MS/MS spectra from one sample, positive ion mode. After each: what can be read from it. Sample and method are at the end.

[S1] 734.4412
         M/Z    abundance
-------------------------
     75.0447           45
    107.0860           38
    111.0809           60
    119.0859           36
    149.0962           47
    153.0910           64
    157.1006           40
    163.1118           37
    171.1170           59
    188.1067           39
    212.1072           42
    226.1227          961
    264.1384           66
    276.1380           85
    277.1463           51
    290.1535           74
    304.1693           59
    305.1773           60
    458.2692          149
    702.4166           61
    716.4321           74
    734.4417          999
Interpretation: Fragments with one fitting formula: 171.1170 C13H15+, 153.0910 C9H13O2+, 111.0809 C7H11O+. Candidate ion formulas, none certain: C47H60NO6+ (score 0.59, explains 93%). Top candidate: [M+H]+ of C47H59NO6. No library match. Retention 11.1 min.

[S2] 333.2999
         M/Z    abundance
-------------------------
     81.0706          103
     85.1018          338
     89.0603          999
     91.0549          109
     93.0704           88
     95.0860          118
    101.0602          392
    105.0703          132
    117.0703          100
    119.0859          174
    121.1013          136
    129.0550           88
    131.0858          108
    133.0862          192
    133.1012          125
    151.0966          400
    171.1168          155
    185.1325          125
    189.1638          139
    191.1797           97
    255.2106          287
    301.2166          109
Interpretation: Best ion formula, uncertain: C19H41O4+. (p = 0.54). Retention 11.2 min.
Possible structures for C19H40O4 [M+H]+ (probability): 2-[2-(2-tridecoxyethoxy)ethoxy]ethanol, CCCCCCCCCCCCCOCCOCCOCCO: 0.30; something else: 0.70

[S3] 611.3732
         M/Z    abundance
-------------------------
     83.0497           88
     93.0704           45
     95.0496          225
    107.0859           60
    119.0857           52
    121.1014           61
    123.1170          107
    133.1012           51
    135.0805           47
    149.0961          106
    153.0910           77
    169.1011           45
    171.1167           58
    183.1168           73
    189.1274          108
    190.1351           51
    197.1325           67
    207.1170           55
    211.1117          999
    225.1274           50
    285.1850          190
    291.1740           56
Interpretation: Fragments with one fitting formula: 171.1167 C13H15+, 153.0910 C9H13O2+, 123.1170 C9H15+, 119.0857 C9H11+, 107.0859 C8H11+, 95.0496 C6H7O+. Candidate ion formulas, none certain: C40H51O5+ (score 0.62, explains 95%). Top candidate: [M+H]+ of C40H50O5. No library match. Retention 11.0 min.

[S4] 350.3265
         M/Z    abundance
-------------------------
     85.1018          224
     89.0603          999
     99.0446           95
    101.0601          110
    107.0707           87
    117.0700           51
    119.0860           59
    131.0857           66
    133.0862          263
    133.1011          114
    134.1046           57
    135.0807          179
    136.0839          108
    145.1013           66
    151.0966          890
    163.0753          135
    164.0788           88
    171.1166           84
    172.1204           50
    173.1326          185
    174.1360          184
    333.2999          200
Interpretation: Precursor loses NH3 to 333.2999. Tentatively 2-[2-(2-tridecoxyethoxy)ethoxy]ethanol, CCCCCCCCCCCCCOCCOCCOCCO or a related isomer (C19H40O4, [M+NH4]+). Class: Organooxygen compounds. (p = 0.51). Retention 11.2 min.
Possible structures for C19H40O4 [M+NH4]+ (probability): 2-[2-(2-tridecoxyethoxy)ethoxy]ethanol, CCCCCCCCCCCCCOCCOCCOCCO: 0.51; something else: 0.49

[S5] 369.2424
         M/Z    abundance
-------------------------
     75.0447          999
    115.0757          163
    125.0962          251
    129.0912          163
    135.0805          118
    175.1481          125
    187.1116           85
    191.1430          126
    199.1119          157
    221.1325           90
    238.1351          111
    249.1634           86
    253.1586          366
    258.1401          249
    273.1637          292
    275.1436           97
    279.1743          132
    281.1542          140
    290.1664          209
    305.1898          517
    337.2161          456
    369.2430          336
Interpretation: Precursor loses CH4O to 337.2161. Best ion formula, uncertain: C24H33O3+. (p = 0.84). Retention 11.1 min.

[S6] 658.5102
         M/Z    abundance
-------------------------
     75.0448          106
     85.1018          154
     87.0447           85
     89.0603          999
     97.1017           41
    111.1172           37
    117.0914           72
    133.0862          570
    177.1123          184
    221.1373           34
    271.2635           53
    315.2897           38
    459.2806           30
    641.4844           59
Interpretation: C33H72NO11+; most likely C33H68O11 as [M+NH4]+. No structure assigned. Class: Organooxygen compounds. (p = 0.74). Retention 11.1 min.
Possible structures for C33H68O11 [M+NH4]+ (probability): C13-Alcohol-10-ethoxylate, CCCCCCCCCCCCCOCCOCCOCCOCCOCCOCCOCCOCCOCCOCCO: 0.22; CCCCCCCCCCCC(C)OCCOCCOCCOCCOCCOCCOCCOCCOCCOCCO: 0.20; CC(C)CCCCCCCCCCOCCOCCOCCOCCOCCOCCOCCOCCOCCOCCO: 0.05; something else: 0.53

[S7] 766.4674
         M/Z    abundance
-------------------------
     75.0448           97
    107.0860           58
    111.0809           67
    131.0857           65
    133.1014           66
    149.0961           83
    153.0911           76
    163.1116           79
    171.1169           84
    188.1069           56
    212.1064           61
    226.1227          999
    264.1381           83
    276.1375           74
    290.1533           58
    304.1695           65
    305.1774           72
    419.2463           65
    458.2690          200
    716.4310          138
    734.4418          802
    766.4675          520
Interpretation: Precursor loses CH4O to 734.4418. Fragments with one fitting formula: 171.1169 C13H15+, 163.1116 C11H15O+, 153.0911 C9H13O2+, 131.0857 C10H11+, 111.0809 C7H11O+, 107.0860 C8H11+. No formula scored well. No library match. Retention 11.0 min.

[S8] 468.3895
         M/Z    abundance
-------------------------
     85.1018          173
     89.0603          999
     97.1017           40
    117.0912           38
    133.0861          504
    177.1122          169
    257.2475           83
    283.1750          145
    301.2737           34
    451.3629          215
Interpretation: Precursor loses NH3 to 451.3629. C24H54NO7+; most likely C24H50O7 as [M+NH4]+. No structure assigned. Class: Organooxygen compounds. (p = 0.82). Retention 11.0 min.
Possible structures for C24H50O7 [M+NH4]+ (probability): Hexaethylene glycol monododecyl ether, CCCCCCCCCCCCOCCOCCOCCOCCOCCOCCO: 0.38; CCCCCCCCCCC(C)OCCOCCOCCOCCOCCOCCO (in silico): 0.05; something else: 0.57

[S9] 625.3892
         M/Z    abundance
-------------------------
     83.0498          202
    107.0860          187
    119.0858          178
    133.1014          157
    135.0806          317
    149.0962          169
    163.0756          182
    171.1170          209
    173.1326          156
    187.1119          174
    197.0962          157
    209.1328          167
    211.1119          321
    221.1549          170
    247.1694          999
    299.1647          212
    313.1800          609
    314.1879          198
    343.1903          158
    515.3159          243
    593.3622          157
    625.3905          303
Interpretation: Precursor loses CH4O to 593.3622. Fragments with one fitting formula: 173.1326 C13H17+, 171.1170 C13H15+, 119.0858 C9H11+, 107.0860 C8H11+. Candidate ion formulas, none certain: C41H53O5+ (score 0.65, explains 91%). Top candidate: [M+H]+ of C41H52O5. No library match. Retention 11.1 min.

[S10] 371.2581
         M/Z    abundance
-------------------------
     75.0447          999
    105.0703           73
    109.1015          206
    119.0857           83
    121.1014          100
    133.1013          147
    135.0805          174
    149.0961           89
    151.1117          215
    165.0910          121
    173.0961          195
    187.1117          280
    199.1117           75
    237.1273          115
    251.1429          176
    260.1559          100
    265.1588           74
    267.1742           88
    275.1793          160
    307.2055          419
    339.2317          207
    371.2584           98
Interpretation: Precursor loses CH4O to 339.2317. Best ion formula, uncertain: C24H35O3+. (p = 0.89). Retention 11.0 min.

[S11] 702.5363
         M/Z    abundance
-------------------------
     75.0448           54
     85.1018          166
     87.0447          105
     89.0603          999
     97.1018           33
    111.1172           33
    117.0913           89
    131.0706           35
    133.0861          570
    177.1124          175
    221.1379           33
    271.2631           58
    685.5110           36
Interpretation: C35H76NO12+; most likely C35H72O12 as [M+NH4]+. No structure assigned. (p = 0.79). Retention 11.1 min.
Possible structures for C35H72O12 [M+NH4]+ (probability): CCCCCCCCCCCCCOCCOCCOCCOCCOCCOCCOCCOCCOCCOCCOCCO: 0.47; CC(C)CCCCCCCCCCOCCOCCOCCOCCOCCOCCOCCOCCOCCOCCOCCO: 0.04; something else: 0.49

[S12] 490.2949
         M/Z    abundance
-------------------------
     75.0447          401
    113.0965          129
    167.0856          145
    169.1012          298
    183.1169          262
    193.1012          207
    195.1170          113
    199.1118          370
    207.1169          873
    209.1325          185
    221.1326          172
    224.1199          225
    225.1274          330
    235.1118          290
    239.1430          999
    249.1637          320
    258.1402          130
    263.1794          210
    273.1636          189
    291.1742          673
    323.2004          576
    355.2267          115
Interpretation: Fragments with one fitting formula: 169.1012 C13H13+, 113.0965 C7H13O+. Candidate ion formulas, none certain: C31H40NO4+ (score 0.79, explains 94%). Top candidate: [M+H]+ of C31H39NO4. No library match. Retention 11.0 min.

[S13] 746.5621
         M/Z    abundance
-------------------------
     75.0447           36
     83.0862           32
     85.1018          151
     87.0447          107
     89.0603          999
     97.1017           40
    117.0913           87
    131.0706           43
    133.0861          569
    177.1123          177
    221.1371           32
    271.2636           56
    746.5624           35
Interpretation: Tentatively CCCCCCCCCCCCCOCCOCCOCCOCCOCCOCCOCCOCCOCCOCCOCCOCCO or a related isomer (C37H76O13, [M+NH4]+). (p = 0.50). Retention 11.0 min.
Possible structures for C37H76O13 [M+NH4]+ (probability): CCCCCCCCCCCCCOCCOCCOCCOCCOCCOCCOCCOCCOCCOCCOCCOCCO: 0.37; CC(C)CCCCCCCCCCOCCOCCOCCOCCOCCOCCOCCOCCOCCOCCOCCOCCO: 0.04; something else: 0.59

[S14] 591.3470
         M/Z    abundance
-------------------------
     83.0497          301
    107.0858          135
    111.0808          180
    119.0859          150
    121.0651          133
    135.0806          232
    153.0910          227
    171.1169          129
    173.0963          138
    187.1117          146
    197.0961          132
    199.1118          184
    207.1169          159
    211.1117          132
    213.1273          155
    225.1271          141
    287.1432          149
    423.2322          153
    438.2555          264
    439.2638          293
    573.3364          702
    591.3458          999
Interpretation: Precursor loses H2O to 573.3364. Fragments with one fitting formula: 171.1169 C13H15+, 153.0910 C9H13O2+, 121.0651 C8H9O+, 119.0859 C9H11+, 111.0808 C7H11O+, 107.0858 C8H11+. No formula scored well. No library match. Retention 11.1 min.

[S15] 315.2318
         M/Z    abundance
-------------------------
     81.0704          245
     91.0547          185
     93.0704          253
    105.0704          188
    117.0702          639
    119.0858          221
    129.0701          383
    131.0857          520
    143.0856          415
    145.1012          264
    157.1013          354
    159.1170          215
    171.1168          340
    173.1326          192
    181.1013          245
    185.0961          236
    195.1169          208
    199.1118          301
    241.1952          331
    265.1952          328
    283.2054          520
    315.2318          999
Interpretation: Precursor loses CH4O to 283.2054. Tentatively the lipid FA 20:5;O methyl ester (C21H32O3, [M+H-H2O]+). (p = 0.83). Retention 11.2 min.

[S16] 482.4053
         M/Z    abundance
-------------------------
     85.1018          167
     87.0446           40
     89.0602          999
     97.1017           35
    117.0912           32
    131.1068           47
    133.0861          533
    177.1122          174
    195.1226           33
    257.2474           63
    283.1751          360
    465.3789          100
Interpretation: Precursor loses NH3 to 465.3789. C25H56NO7+; most likely C25H52O7 as [M+NH4]+. No structure assigned. Class: Organooxygen compounds. (p = 0.86). Retention 11.0 min.
Possible structures for C25H52O7 [M+NH4]+ (probability): CCCCCCCCCCCCCOCCOCCOCCOCCOCCOCCO: 0.27; CCCCCCCCCCCC(C)OCCOCCOCCOCCOCCOCCO (in silico): 0.08; something else: 0.65

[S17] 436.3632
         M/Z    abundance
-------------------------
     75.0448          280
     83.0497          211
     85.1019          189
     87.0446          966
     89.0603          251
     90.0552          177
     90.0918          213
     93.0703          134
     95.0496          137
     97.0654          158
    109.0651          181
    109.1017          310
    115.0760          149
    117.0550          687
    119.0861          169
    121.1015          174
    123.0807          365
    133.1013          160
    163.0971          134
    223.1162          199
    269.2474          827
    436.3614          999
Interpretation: Fragments with one fitting formula: 117.0550 C5H9O3+, 109.0651 C7H9O+, 93.0703 C7H9+, 90.0918 C4H12NO+, 90.0552 C3H8NO2+. No formula scored well. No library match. Retention 11.2 min.

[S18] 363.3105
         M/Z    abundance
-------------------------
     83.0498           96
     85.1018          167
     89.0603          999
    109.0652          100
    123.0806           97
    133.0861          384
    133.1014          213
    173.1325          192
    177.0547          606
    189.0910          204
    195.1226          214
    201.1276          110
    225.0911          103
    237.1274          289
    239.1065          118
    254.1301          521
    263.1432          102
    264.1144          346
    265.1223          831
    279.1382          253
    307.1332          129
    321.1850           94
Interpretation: Tentatively 3,6,9,12-Tetraoxatetracosan-1-ol, CCCCCCCCCCCCOCCOCCOCCOCCO or a related isomer (C20H42O5, [M+H]+). Retention 11.0 min.

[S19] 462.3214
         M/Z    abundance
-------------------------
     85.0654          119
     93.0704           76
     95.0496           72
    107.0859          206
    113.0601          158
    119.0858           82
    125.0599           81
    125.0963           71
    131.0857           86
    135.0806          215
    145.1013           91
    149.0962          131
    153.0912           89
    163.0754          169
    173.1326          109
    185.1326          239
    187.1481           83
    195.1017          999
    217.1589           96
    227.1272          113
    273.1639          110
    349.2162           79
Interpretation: C27H44NO5+; most likely C27H40O5 as [M+NH4]+. No structure assigned. (p = 0.86). Retention 11.1 min.

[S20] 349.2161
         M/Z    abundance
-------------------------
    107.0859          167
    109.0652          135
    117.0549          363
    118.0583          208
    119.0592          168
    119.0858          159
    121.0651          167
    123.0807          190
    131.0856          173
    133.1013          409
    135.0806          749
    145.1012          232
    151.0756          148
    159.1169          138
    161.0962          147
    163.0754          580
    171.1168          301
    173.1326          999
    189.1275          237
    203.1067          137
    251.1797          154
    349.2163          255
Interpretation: Best ion formula, uncertain: C24H29O2+. This scan alone may not settle the call. (p = 0.87). Retention 11.2 min.

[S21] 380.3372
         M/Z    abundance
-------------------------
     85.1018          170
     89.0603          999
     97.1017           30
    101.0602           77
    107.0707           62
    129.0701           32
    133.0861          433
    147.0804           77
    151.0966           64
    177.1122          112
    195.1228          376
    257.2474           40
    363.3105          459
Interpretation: Precursor loses NH3 to 363.3105. Likely 3,6,9,12-Tetraoxatetracosan-1-ol, CCCCCCCCCCCCOCCOCCOCCOCCO or a close isomer (C20H42O5, [M+NH4]+). Class: Organooxygen compounds. (p = 0.82). Retention 11.0 min.
Possible structures for C20H42O5 [M+NH4]+ (probability): 3,6,9,12-Tetraoxatetracosan-1-ol, CCCCCCCCCCCCOCCOCCOCCOCCO: 0.82; 2-[2-[2-[2-(3-methylundecoxy)ethoxy]ethoxy]ethoxy]ethanol, CCCCCCCCC(C)CCOCCOCCOCCOCCO: 0.06; something else: 0.12

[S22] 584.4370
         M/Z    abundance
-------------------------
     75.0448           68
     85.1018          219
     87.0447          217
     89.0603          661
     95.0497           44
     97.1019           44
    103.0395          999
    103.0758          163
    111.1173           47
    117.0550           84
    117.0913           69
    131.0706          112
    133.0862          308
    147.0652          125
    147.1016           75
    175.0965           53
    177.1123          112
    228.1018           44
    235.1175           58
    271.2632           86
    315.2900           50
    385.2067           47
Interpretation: Tentatively CCCCCCCCCCCCCOCCOCCOCCOCCOCCOCCOCCOCC(=O)O or a related isomer (C29H58O10, [M+NH4]+). Class: Carboxylic acids and derivatives. (p = 0.50). Retention 11.0 min.
Possible structures for C29H58O10 [M+NH4]+ (probability): CCCCCCCCCCCCCOCCOCCOCCOCCOCCOCCOCCOCC(=O)O: 0.41; something else: 0.59

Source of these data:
Source given for the study: Bacillariophyta
MS platform: Q Exactive
Preparation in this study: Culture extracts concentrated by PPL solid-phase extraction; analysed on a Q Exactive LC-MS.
Study design: The design appears to include several culture groups (coded 1, 2 and C) with blanks and a pooled QC.
Sample: extract: PPL solid-phase extraction
Study: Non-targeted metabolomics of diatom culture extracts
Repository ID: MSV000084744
